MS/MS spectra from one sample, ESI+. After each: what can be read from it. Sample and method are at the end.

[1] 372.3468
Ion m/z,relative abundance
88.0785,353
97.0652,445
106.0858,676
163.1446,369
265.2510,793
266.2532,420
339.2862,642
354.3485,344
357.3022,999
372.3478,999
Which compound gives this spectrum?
Ion formula probably C22H46NO3+. Much of the strong signal is not assigned to this ion. RT = 7.4 min

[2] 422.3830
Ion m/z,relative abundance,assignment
133.0834,231,
162.9763,121,
171.1368,158,C10H19O2+
177.1119,120,
180.9886,452,
195.1217,387,C8H19O5+
237.0533,146,
251.0462,104,
405.3557,999,C23H49O5+ (loss of NH3)
406.3619,378,
Best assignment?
Ion formula probably C23H52NO5+. RT = 7.8 min.
Candidates for C23H48O5 [M+NH4]+, with the chance of each: 2-[2-[2-(2-pentadecoxyethoxy)ethoxy]ethoxy]ethanol, CCCCCCCCCCCCCCCOCCOCCOCCOCCO 0.32; none of these 0.68

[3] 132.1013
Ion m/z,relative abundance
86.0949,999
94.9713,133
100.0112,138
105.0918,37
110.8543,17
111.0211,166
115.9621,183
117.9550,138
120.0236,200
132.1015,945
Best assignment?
Ion formula probably C6H14NO2+. This scan alone may not settle the call. RT = 7.4 min

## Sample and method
Organism or sample type: Homo sapiens
MS platform: maXis
Preparation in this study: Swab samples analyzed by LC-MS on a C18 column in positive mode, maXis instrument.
Sample: method: C18 column, positive mode, maXis; material: skin swab, hand
Data set: Surferbiome London
